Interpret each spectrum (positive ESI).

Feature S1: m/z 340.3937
57.0707 15 C4H9+
62.0423 1
67.0551 1
69.0703 3 C5H9+
71.0862 14 C5H11+
81.0703 3
83.0860 6 C6H11+
85.1016 7 C6H13+
92.0690 1
93.0699 2
95.0859 7
97.1014 8 C7H13+
109.1012 3
199.9217 1
203.1615 1
264.2687 3
270.3157 2 C18H40N+ (C5H10 lost)
281.2486 2
293.0329 1
299.2578 7
301.1916 2
340.3929 100 C23H50N+ (precursor)
-> Ion formula probably C23H50N+. A better scan would help confirm this. RT 6.0 min.

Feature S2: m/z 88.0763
70.0658 30 C4H8N+ (H2O lost)
72.0451 13 C3H6NO+ (CH4 lost)
72.9987 2
88.0762 100 C4H10NO+ (precursor)
-> C4H10NO+; most likely C4H9NO as [M+H]+. No structure assigned. RT 6.0 min.

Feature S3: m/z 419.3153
57.0708 35 C4H9+
58.0661 4
68.0298 5
69.0704 8 C5H9+
71.0862 100 C5H11+
80.0257 6
81.0703 6 C6H9+
85.1017 58 C6H13+
88.9961 5
95.0861 9 C7H11+
107.0857 7 C8H11+
141.8383 5
149.0232 84 C8H5O3+
195.0379 5
238.0812 5
-> C26H43O4+; most likely C26H42O4 as [M+H]+. No structure assigned. RT 5.9 min.
Possible structures for C26H42O4 [M+H]+ (probability): Diisononyl phthalate, CC(C)CCCCCCOC(=O)c1ccccc1C(=O)OCCCCCCC(C)C, p=30%; Bis(3,5,5-trimethylhexyl) phthalate, CC(CCOC(=O)c1ccccc1C(=O)OCCC(C)CC(C)(C)C)CC(C)(C)C, p=5%; bis(2,4-dimethylheptyl) benzene-1,2-dicarboxylate, CCCC(C)CC(C)COC(=O)c1ccccc1C(=O)OCC(C)CC(C)CCC, p=3%; none of these, p=62%

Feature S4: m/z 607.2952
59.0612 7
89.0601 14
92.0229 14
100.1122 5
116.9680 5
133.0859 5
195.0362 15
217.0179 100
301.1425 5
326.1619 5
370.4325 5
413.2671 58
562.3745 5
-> Low-mass fragments fit 133.0859 C6H13O3+, 100.1122 C6H14N+, 89.0601 C4H9O2+. RT 5.9 min.

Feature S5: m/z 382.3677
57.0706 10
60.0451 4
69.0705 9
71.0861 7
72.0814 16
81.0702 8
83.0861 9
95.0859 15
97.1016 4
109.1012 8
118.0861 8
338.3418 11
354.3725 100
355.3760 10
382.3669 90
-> Composition C24H48NO2+; not identified further. RT 5.9 min.

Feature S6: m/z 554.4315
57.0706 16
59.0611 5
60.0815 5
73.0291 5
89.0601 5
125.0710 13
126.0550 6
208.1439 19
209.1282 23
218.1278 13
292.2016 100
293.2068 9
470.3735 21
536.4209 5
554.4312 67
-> Low-mass fragments fit 126.0550 C6H8NO2+, 125.0710 C6H9N2O+, 57.0706 C4H9+. RT 5.9 min.

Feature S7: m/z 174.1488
58.0659 10 C3H8N+
88.0221 39
98.0968 100 C6H12N+ (C3H8O2 lost)
114.9527 7
130.0321 34
156.1381 100 C9H18NO+ (H2O lost)
-> Composition C9H20NO2+; not identified further. RT 5.9 min.
Possible structures for C9H21NO3 [M+H-H2O]+ (probability): Triisopropanolamine, CC(O)CN(CC(C)O)CC(C)O, p=30%; none of these, p=70%

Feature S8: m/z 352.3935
55.0551 4 C4H7+
57.0707 8 C4H9+
58.0658 3 C3H8N+
69.0706 14 C5H9+
70.0532 2
71.0862 8 C5H11+
83.0608 4
83.0861 17 C6H11+
85.1016 6 C6H13+
95.0861 2 C7H11+
97.1016 17 C7H13+
105.0699 4
109.0451 4
111.1170 6 C8H15+
114.0664 3
123.0239 6
125.1324 2 C9H17+
138.0713 3
148.0553 3
150.0711 3
162.0713 3
179.0974 4
191.0969 4
212.0872 5
253.1132 3
266.1087 2
280.1250 2
281.1326 6
324.1503 30
325.1550 5
352.3933 100 C24H50N+ (precursor)
-> Ion formula probably C24H50N+. RT 5.9 min.
Possible structures for C24H49N [M+H]+ (probability): CCCCCCCCCCCCCCC=CCCCCCCCCN (in silico), p=11%; none of these, p=89%

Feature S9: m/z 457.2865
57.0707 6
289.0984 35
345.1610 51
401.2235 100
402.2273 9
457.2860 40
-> C28H42O3P+; most likely C28H41O3P as [M+H]+. No structure assigned. RT 6.0 min.

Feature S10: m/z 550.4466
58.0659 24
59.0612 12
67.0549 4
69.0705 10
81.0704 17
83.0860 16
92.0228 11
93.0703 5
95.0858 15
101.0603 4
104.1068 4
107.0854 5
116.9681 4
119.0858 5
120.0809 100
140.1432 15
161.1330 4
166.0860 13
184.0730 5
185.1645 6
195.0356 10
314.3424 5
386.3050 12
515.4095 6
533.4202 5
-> Candidate ion formulas, none certain: C33H60NO5+ 0.79. If C33H60NO5+: fragments: 533.4202 C33H57O5+, 515.4095 C33H55O4+, 314.3424 C20H44NO+, 166.0860 C9H12NO2+, 161.1330 C12H17+, 119.0858 C9H11+, 107.0854 C8H11+, 101.0603 C5H9O2+, 95.0858 C7H11+, 93.0703 C7H9+, 83.0860 C6H11+, 81.0704 C6H9+, 69.0705 C5H9+, 67.0549 C5H7+. RT 5.9 min.

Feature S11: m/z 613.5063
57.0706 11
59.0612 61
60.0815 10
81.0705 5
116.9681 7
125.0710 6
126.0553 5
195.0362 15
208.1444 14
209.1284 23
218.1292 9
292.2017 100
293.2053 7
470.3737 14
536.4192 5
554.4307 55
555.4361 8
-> Low-mass fragments fit 125.0710 C6H9N2O+, 81.0705 C6H9+, 60.0815 C3H10N+. RT 5.9 min.

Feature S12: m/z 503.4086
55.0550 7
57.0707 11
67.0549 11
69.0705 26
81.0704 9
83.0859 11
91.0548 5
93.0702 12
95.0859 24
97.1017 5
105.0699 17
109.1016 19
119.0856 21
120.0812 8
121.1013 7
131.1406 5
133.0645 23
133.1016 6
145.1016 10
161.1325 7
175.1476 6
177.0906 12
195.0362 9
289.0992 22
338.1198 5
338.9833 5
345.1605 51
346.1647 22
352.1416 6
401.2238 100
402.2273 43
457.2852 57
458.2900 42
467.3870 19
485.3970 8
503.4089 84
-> Ion formula probably C32H55O4+. A better scan would help confirm this. Some main peaks are unassigned, so the spectrum may be mixed. RT 5.9 min.

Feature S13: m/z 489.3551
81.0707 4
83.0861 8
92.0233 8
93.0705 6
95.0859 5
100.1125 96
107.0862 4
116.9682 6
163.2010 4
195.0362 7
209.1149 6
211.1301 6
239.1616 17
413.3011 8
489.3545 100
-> Low-mass fragments fit 100.1125 C6H14N+, 95.0859 C7H11+, 93.0705 C7H9+, 83.0861 C6H11+. RT 6.0 min.

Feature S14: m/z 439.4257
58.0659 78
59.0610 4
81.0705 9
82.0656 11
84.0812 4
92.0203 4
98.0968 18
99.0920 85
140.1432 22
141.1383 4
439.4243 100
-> Low-mass fragments fit 99.0920 C5H11N2+, 98.0968 C6H12N+, 82.0656 C5H8N+, 81.0705 C6H9+, 59.0610 C2H7N2+. RT 5.9 min.

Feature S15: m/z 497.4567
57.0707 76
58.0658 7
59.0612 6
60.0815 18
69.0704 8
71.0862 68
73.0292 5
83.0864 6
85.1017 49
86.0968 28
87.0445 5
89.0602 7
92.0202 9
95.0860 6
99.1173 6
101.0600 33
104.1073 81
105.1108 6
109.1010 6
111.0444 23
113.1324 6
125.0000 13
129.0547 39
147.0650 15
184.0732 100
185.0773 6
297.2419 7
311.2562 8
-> Low-mass fragments fit 129.0547 C6H9O3+, 113.1324 C8H17+, 111.0444 C6H7O2+, 109.1010 C8H13+, 104.1073 C5H14NO+, 101.0600 C5H9O2+, 99.1173 C7H15+, 95.0860 C7H11+, 89.0602 C4H9O2+, 86.0968 C5H12N+, 85.1017 C6H13+, 71.0862 C5H11+, 69.0704 C5H9+, 60.0815 C3H10N+, 58.0658 C3H8N+. RT 5.9 min.

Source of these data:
Sample origin: Homo sapiens
Acquired on: Q-Exactive MS
Study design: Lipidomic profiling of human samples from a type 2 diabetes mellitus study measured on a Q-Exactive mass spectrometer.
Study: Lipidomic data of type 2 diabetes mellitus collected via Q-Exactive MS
